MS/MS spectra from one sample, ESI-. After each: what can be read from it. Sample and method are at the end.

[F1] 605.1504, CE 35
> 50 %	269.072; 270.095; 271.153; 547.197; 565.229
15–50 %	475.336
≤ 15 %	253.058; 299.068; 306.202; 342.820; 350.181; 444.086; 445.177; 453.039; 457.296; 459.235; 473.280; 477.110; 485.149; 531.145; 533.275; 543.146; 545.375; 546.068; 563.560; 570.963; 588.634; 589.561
Ion formula probably C28H29O15-. This scan alone may not settle the call. Much of the strong signal is not assigned to this ion. Retention 4137 s.

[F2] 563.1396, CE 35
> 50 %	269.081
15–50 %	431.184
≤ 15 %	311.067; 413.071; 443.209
Composition C26H27O14-; not identified further. This scan alone may not settle the call. Retention 4141 s.
Possible structures for C26H28O14 [M-H]- (probability): Schaftoside, O=c1cc(-c2ccc(O)cc2)oc2c(C3OCC(O)C(O)C3O)c(O)c(C3OC(CO)C(O)C(O)C3O)c(O)c12 (0.21) | Apiin, O=c1cc(-c2ccc(O)cc2)oc2cc(OC3OC(CO)C(O)C(O)C3OC3OCC(O)(CO)C3O)cc(O)c12 (0.05) | not listed (0.74)

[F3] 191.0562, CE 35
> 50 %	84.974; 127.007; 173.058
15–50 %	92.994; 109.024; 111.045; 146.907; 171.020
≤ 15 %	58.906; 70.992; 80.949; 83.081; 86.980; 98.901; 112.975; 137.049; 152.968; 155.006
Ion formula probably C7H11O6-. Much of the strong signal is not assigned to this ion. Retention 4142 s.

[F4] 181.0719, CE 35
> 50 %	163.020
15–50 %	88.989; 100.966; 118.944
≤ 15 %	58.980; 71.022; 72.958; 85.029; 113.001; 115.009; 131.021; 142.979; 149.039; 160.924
Ion formula probably C6H13O6-. This scan alone may not settle the call. Much of the strong signal is not assigned to this ion. Retention 4144 s.

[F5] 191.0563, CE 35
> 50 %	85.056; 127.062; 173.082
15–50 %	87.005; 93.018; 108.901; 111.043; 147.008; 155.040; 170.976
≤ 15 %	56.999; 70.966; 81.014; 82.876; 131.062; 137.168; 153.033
Ion formula probably C7H11O6-. This scan alone may not settle the call. Much of the strong signal is not assigned to this ion. Retention 4150 s.

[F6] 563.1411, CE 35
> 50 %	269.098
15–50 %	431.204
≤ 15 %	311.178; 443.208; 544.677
Composition C26H27O14-; not identified further. This scan alone may not settle the call. Retention 4150 s.
Possible structures for C26H28O14 [M-H]- (probability): Schaftoside, O=c1cc(-c2ccc(O)cc2)oc2c(C3OCC(O)C(O)C3O)c(O)c(C3OC(CO)C(O)C(O)C3O)c(O)c12 (0.21) | Apiin, O=c1cc(-c2ccc(O)cc2)oc2cc(OC3OC(CO)C(O)C(O)C3OC3OCC(O)(CO)C3O)cc(O)c12 (0.05) | not listed (0.74)

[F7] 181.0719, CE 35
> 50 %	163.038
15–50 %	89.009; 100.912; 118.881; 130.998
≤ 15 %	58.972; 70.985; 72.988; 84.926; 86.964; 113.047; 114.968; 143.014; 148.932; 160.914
Ion formula probably C6H13O6-. This scan alone may not settle the call. Much of the strong signal is not assigned to this ion. Retention 4153 s.

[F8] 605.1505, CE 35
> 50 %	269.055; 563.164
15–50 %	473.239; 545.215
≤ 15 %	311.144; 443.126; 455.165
Ion formula probably C28H29O15-. This scan alone may not settle the call. Much of the strong signal is not assigned to this ion. Retention 4158 s.

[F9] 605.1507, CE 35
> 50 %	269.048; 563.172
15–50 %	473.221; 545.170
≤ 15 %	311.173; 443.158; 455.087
Ion formula probably C28H29O15-. This scan alone may not settle the call. Retention 4163 s.

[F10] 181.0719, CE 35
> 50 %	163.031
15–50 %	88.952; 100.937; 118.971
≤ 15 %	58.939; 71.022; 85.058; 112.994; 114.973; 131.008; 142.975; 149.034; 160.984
Ion formula probably C6H13O6-. This scan alone may not settle the call. Much of the strong signal is not assigned to this ion. Retention 4176 s.

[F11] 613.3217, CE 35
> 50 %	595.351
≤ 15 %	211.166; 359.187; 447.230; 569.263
Ion formula probably C31H49O12-. This scan alone may not settle the call. Much of the strong signal is not assigned to this ion. Retention 4177 s.

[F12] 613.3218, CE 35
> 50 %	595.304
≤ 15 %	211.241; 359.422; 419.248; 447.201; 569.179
Ion formula probably C31H49O12-. This scan alone may not settle the call. Retention 4180 s.

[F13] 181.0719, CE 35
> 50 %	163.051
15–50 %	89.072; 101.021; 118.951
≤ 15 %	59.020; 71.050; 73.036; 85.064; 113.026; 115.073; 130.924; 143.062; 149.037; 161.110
Ion formula probably C6H13O6-. Much of the strong signal is not assigned to this ion. Retention 4181 s.

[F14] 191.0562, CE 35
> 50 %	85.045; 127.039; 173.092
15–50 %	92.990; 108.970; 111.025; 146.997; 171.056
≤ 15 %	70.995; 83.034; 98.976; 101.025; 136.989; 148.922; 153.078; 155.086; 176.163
Ion C7H11O6-, likely [M-H]- of C7H12O6; structure open. Much of the strong signal is not assigned to this ion. Retention 4185 s.

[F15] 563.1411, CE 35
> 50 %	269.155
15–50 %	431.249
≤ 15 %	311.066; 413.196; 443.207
Ion C26H27O14-, likely [M-H]- of C26H28O14; structure open. This scan alone may not settle the call. Retention 4186 s.
Possible structures for C26H28O14 [M-H]- (probability): Apiin, O=c1cc(-c2ccc(O)cc2)oc2cc(OC3OC(CO)C(O)C(O)C3OC3OCC(O)(CO)C3O)cc(O)c12 (0.26) | 7-O-[beta-arabinopyranosyl-(1->6)-glucosyl]apigenin, O=c1cc(-c2ccc(O)cc2)oc2cc(OC3OC(COC4OCC(O)C(O)C4O)C(O)C(O)C3O)cc(O)c12 (0.04) | not listed (0.70)

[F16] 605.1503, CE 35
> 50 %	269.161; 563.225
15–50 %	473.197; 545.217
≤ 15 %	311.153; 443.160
Ion formula probably C28H29O15-. This scan alone may not settle the call. Much of the strong signal is not assigned to this ion. Retention 4189 s.

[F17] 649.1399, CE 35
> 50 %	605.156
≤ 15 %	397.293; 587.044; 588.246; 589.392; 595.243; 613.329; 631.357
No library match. Tentative formulas, best first: C22H34O20P- 0.13. Retention 4190 s.

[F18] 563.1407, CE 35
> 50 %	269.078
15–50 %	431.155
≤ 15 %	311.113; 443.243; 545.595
Composition C26H27O14-; not identified further. This scan alone may not settle the call. Much of the strong signal is not assigned to this ion. Retention 4191 s.

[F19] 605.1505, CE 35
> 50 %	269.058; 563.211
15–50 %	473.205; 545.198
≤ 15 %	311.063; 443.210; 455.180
Ion formula probably C28H29O15-. This scan alone may not settle the call. Much of the strong signal is not assigned to this ion. Retention 4194 s.

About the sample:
Listed for the study as a whole: Petroselinum crispum, blank sample
Instrument: LTQ-FT (Thermo Fisher Scientific)
This injection: treatment: greenhouse grown; organism: Petroselinum crispum; tissue: shoot; cultivar: Paramount
Title: LC-MS analysis of parsley
